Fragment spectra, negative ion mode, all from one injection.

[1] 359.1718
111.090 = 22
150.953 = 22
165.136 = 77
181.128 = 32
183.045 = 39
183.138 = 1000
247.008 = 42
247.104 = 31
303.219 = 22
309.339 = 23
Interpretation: Likely formula C17H28O8 ([M-H]-, ion C17H27O8-). Confidence 0.79.
Annotated peaks: 183.138 C11H19O2-

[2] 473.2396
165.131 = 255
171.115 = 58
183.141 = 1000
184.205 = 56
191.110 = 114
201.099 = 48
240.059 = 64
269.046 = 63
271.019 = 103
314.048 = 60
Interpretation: Tentative composition C23H37O10-.

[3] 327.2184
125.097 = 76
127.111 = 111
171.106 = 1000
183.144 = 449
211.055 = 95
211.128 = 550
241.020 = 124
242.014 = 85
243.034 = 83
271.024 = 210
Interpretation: The ion is C18H31O5-. Some main peaks are unassigned, so the spectrum may be mixed.

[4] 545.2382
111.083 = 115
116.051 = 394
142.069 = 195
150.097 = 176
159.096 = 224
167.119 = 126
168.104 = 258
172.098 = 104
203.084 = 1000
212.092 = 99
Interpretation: Tentative composition C25H33N6O8-. Confidence 0.54.
Annotated peaks: 116.051 C8H6N-; 167.119 C9H15N2O-; 168.104 C9H14NO2-; 172.098 C8H14NO3-; 203.084 C11H11N2O2-

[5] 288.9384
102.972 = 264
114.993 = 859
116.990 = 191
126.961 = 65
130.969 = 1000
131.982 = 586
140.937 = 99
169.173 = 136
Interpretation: Reads as inorganic or metal-containing ion. Confidence 0.65.

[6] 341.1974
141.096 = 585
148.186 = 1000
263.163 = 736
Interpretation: Tentative composition C18H29O6-. Some main peaks are unassigned, so the spectrum may be mixed.

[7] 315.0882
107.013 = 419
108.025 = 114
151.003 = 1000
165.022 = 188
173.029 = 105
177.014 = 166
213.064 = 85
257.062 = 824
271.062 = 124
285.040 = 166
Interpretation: Likely formula C17H16O6 ([M-H]-, ion C17H15O6-). Confidence 0.88.
Ranked candidates for C17H16O6 [M-H]-: homoferreirin, COc1ccc(C2COc3cc(O)cc(O)c3C2=O)c(OC)c1, p=0.30; COc1ccc(C=CC(=O)c2c(O)cc(O)cc2O)cc1OC, p=0.08; none of these, p=0.62
Annotated peaks: 271.062 C15H11O5-; 285.040 C15H9O6-

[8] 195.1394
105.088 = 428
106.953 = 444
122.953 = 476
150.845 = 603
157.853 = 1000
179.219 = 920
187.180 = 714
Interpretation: Tentative composition C12H19O2-. Some main peaks are unassigned, so the spectrum may be mixed.

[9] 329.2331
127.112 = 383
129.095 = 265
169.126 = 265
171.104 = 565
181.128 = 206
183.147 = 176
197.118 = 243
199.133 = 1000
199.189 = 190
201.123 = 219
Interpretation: Tentative composition C18H33O5-.

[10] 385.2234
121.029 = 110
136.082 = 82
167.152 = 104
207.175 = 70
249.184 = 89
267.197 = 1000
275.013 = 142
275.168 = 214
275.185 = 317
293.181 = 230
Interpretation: Tentative composition C20H33O7-. Confidence 0.80.
Annotated peaks: 121.029 C7H5O2-; 207.175 C14H23O-; 267.197 C16H27O3-; 275.185 C14H27O5-

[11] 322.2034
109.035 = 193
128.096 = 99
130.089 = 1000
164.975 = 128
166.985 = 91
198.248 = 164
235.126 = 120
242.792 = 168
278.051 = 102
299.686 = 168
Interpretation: Likely formula C18H29NO4 ([M-H]-, ion C18H28NO4-). Some main peaks are unassigned, so the spectrum may be mixed.

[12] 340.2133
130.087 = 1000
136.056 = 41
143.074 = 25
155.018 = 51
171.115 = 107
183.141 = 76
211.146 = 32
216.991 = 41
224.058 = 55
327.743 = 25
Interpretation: Tentative formulas, best first: C18H30NO5- (32% of fragment height).

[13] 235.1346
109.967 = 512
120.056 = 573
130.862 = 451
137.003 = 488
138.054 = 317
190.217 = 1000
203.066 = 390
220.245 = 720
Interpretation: Tentative composition C14H19O3-. Some main peaks are unassigned, so the spectrum may be mixed.

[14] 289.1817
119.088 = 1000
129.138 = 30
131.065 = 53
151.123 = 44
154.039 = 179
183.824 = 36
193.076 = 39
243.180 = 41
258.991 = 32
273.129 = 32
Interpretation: Likely formula C18H26O3 ([M-H]-, ion C18H25O3-). Some main peaks are unassigned, so the spectrum may be mixed.

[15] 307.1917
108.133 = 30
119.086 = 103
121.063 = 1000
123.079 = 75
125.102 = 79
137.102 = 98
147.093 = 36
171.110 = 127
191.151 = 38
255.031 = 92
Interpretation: Likely formula C18H28O4 ([M-H]-, ion C18H27O4-). Some main peaks are unassigned, so the spectrum may be mixed.

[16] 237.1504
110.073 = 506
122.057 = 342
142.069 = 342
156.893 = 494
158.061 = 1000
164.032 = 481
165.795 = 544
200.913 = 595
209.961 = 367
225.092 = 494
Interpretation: Tentative composition C14H21O3-. Some main peaks are unassigned, so the spectrum may be mixed.

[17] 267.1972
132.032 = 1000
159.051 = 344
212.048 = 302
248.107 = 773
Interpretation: Tentative composition C16H27O3-. Some main peaks are unassigned, so the spectrum may be mixed.

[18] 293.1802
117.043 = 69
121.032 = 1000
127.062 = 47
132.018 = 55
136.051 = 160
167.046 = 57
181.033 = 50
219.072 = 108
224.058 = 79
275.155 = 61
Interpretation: Tentative composition C14H29O4S-. Confidence 0.63.
Ranked candidates for C14H30O4S [M-H]-: sodium-tetradecyl-sulfate, CCCCC(CC)CCC(CC(C)C)OS(=O)(=O)O, p=0.30; none of these, p=0.70
Annotated peaks: 121.032 C4H9O2S-

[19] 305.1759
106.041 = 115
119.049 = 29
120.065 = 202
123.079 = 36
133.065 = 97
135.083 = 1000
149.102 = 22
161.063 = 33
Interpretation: The ion is C18H25O4-. Some main peaks are unassigned, so the spectrum may be mixed.

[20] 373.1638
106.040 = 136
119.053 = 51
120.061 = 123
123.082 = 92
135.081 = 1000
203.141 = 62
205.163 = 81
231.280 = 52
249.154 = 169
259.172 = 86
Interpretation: Tentative formulas, best first: C17H29N2O3S2- (76% of fragment height).

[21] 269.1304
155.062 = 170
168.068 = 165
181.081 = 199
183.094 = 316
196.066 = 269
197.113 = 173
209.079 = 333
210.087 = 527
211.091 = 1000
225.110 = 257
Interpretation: Tentative composition C16H17N2O2-. Some main peaks are unassigned, so the spectrum may be mixed.

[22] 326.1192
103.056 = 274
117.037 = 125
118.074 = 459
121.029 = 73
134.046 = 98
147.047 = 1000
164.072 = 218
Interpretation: Tentative formulas, best first: C14H20N3O4S- (100% of fragment height). If right, neutral C14H21N3O4S, [M-H]-. Under C14H20N3O4S-: peaks explained: 164.072 C9H10NO2-, 134.046 C4H8NO4-, 121.029 C7H5O2-, 117.037 C5H9OS-, 103.056 C8H7-.

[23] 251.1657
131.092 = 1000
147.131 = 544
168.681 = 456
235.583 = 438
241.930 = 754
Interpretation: Tentative composition C15H23O3-. Some main peaks are unassigned, so the spectrum may be mixed.

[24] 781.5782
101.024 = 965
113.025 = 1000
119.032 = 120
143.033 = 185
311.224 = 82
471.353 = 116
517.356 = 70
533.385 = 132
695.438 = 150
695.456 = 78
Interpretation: Small ions: 113.025 C5H5O3-, 101.024 C4H5O3-.

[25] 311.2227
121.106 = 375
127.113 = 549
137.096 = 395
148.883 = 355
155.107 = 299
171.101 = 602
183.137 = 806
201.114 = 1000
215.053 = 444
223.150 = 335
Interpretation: Tentative composition C18H31O4-. Some main peaks are unassigned, so the spectrum may be mixed.

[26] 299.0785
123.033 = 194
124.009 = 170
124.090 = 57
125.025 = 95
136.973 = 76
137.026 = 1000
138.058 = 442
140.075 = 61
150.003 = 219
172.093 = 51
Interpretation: Likely formula C13H16O8 ([M-H]-, ion C13H15O8-). Some main peaks are unassigned, so the spectrum may be mixed.

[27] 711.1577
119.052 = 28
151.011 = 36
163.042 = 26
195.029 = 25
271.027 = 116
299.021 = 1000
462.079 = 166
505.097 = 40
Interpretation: Tentative composition C34H31O17-. Confidence 0.68.
Annotated peaks: 462.079 C21H18O12-•

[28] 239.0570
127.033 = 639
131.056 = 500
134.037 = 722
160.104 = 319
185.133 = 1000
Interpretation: Tentative composition C11H11O6-. Some main peaks are unassigned, so the spectrum may be mixed.

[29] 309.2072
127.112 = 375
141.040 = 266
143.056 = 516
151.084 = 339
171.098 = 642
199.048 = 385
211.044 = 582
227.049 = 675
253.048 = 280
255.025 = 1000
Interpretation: Tentative composition C18H29O4-. Some main peaks are unassigned, so the spectrum may be mixed.

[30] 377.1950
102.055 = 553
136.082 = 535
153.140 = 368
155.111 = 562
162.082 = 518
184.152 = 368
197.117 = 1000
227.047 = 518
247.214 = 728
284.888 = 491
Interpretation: Small ions: 153.140 C9H17N2-, 102.055 C4H8NO2-.
